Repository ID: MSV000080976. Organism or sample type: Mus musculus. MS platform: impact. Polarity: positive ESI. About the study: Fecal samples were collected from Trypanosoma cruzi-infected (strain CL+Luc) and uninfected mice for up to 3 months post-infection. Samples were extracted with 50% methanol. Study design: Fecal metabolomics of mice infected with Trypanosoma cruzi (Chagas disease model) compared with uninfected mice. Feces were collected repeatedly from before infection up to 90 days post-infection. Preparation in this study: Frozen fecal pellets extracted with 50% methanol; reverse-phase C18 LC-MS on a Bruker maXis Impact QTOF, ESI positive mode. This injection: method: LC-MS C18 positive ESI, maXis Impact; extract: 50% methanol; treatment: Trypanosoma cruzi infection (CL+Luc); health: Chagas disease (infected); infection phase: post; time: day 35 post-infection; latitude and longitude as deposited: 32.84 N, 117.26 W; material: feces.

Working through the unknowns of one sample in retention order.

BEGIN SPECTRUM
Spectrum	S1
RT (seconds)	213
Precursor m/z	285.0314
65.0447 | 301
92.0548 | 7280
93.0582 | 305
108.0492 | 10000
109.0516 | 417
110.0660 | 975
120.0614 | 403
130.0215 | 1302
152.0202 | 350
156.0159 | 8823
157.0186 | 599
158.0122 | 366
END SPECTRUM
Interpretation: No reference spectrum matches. Tentative formulas, best first: C7H14N2O6PS+, score 0.09.

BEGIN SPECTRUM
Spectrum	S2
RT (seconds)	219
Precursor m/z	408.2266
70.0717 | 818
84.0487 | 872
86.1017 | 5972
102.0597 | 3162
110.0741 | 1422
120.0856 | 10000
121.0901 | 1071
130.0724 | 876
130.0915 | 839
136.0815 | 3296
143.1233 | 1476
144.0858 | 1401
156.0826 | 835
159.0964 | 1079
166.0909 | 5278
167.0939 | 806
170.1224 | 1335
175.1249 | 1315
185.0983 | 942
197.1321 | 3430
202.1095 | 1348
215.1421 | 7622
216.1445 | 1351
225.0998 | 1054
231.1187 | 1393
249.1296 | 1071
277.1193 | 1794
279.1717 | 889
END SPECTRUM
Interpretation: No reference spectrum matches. No confident formula. Small ions: 156.0826 C11H10N+.

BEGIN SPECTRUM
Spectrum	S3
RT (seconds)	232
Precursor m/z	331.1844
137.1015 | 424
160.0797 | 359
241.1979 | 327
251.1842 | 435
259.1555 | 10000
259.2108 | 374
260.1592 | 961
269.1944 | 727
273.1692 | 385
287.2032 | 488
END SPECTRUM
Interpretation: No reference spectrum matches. Tentative formulas, best first: C19H27N2OS+, score 0.12.

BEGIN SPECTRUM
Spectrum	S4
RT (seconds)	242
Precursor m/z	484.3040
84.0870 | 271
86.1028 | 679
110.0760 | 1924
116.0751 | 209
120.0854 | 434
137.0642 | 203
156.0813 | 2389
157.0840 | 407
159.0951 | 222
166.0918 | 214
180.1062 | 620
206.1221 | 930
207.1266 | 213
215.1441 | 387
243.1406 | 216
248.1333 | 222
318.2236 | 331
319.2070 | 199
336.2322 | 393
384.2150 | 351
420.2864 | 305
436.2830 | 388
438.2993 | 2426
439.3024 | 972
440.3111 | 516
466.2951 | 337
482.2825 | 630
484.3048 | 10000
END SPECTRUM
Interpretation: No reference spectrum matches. No confident formula. Neutral losses: H2O to 466.2951, CH2O2 to 438.2993, CH2O2 + H2O to 420.2864.

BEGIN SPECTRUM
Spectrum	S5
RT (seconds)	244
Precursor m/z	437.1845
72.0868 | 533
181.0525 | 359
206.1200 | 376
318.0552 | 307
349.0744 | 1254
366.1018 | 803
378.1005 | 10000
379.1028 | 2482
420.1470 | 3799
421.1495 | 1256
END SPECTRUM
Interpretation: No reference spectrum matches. Tentative formulas, best first: C23H25N4O5+, score 0.45.

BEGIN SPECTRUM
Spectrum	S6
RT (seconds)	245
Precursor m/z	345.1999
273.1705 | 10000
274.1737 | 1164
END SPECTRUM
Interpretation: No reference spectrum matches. Tentative formulas, best first: C20H29N2OS+, score 0.13.

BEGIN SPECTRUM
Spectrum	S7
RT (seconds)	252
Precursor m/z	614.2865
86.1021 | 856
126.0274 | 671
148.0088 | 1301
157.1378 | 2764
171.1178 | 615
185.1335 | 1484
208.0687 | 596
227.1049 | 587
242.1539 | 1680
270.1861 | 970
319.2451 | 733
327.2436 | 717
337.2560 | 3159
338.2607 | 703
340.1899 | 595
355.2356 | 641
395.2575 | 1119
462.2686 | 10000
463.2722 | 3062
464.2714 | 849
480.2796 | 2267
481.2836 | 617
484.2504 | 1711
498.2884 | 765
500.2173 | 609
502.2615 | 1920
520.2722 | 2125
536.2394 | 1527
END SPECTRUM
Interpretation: Best ion formula, uncertain: C26H49N2O10S2+. What was isolated is the M+1 isotope of that ion.

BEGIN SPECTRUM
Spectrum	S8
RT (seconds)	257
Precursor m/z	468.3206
86.1016 | 423
95.0653 | 423
110.0764 | 5220
111.0786 | 373
120.0864 | 307
156.0814 | 10000 (C11H10N+)
157.0835 | 892
166.0896 | 464
180.1050 | 859
187.1456 | 403 (C9H19N2O2+)
344.1768 | 1337
345.1843 | 2998
346.1824 | 423
422.3033 | 527
466.2932 | 823
END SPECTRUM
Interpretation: [M+H]+ of C28H41N3O3; a weak lead is CCC=CCC=CCC=CCC=CCC=CCCCCCC(=O)NC(Cc1ncc[nH]1)C(=O)O or something close to it. This scan alone may not settle the call.
Structure candidates for C28H41N3O3 [M+H]+, most likely first: CCC=CCC=CCC=CCC=CCC=CCCCCCC(=O)NC(Cc1ncc[nH]1)C(=O)O, p=0.18 | none of these, p=0.82

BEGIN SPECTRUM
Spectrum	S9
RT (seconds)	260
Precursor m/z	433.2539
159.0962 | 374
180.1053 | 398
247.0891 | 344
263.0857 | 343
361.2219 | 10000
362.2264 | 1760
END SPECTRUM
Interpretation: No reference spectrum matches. Tentative formulas, best first: C24H37N2O3S+, score 0.23.

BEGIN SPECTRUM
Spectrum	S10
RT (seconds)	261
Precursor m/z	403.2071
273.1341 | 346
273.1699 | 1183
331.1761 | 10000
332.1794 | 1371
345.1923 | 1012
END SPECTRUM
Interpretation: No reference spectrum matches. Tentative formulas, best first: C22H31N2O3S+, score 0.24.

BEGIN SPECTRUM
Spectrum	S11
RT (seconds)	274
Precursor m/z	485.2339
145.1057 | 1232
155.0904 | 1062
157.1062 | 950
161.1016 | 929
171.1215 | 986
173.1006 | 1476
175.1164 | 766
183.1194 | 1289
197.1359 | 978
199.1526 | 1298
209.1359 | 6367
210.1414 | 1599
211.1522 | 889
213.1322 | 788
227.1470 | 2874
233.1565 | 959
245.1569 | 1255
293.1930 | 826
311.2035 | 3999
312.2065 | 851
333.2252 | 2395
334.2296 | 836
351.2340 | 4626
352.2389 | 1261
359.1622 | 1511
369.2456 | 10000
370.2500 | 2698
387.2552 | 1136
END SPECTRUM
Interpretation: Best ion formula, uncertain: C24H38O8P+. Some main peaks are unassigned, so the spectrum may be mixed.

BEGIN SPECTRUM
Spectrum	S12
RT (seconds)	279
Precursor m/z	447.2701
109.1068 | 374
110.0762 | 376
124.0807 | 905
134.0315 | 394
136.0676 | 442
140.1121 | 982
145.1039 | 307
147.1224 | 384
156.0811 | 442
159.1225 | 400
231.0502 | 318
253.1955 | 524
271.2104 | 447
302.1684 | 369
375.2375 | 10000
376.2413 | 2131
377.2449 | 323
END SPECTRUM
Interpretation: Best ion formula, uncertain: C24H40NaO6+. This ion alone may not settle the call. Some main peaks are unassigned, so the spectrum may be mixed.

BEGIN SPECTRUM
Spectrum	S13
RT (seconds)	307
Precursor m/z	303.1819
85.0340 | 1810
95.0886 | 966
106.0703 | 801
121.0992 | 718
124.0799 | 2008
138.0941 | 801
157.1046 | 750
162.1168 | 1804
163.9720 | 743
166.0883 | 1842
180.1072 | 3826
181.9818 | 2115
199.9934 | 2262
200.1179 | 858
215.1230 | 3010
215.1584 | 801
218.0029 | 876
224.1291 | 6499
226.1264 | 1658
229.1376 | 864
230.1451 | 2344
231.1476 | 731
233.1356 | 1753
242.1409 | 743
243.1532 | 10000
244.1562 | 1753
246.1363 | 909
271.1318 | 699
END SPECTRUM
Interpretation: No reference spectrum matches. No confident formula.

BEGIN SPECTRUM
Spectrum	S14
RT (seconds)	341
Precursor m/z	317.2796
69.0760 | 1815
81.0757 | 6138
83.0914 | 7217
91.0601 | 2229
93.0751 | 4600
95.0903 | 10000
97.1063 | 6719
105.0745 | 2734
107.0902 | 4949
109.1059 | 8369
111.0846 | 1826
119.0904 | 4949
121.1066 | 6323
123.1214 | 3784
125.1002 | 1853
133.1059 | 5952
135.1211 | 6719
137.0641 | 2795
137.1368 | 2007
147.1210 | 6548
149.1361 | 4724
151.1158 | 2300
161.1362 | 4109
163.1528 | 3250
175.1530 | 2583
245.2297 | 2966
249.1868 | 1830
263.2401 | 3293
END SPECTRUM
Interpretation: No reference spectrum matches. No confident formula.

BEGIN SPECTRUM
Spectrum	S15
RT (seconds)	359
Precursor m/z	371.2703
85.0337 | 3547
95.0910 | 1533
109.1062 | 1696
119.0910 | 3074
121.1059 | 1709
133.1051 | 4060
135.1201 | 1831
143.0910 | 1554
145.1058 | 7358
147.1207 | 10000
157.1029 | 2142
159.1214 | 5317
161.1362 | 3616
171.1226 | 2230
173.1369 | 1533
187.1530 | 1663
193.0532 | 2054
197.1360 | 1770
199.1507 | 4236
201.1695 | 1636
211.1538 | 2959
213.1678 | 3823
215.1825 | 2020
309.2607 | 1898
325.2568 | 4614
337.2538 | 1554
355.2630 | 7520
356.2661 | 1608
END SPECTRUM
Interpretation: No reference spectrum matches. No confident formula. Small ions: 157.1029 C12H13+.

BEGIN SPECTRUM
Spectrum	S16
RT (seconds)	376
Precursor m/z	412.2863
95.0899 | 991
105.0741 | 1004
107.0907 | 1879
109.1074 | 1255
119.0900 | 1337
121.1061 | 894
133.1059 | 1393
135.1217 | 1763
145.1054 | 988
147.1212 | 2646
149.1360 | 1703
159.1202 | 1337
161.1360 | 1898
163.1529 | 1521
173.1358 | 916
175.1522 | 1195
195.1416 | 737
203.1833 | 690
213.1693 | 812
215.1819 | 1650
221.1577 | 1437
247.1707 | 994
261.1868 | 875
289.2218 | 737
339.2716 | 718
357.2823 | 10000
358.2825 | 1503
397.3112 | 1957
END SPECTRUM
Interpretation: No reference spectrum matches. Tentative formulas, best first: C23H42NO3S+, score 0.14.

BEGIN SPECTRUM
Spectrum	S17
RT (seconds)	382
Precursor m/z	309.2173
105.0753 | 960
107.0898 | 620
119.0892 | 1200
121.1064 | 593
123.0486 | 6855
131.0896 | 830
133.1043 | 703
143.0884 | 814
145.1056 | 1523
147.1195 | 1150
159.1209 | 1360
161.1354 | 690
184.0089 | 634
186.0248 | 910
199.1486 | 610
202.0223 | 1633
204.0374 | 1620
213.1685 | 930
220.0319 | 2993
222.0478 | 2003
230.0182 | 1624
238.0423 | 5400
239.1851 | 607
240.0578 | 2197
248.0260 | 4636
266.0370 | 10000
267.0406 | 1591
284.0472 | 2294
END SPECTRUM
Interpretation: Likely calcium adduct ion: CaC11H33N4O3+.

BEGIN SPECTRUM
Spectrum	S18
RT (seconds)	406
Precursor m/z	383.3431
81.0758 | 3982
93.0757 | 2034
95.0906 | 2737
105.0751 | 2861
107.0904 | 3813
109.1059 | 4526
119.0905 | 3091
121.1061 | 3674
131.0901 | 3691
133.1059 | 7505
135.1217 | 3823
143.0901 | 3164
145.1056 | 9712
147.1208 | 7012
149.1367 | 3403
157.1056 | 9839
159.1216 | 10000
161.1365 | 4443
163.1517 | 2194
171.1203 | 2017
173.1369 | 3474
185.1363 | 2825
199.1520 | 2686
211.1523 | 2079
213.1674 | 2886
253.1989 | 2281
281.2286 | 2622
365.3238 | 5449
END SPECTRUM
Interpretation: Best ion formula, uncertain: C26H43N2+. The call may need more than this one scan. Some main peaks are unassigned, so the spectrum may be mixed.

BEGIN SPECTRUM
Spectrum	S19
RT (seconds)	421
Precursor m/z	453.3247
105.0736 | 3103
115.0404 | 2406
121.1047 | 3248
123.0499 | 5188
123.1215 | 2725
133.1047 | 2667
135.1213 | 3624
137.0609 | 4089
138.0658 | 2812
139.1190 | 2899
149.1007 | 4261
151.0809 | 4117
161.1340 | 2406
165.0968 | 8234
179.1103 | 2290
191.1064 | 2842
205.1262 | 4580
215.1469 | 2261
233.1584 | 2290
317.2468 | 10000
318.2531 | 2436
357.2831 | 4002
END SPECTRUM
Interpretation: Best ion formula, uncertain: C24H46NaO6+. This scan alone may not settle the call.
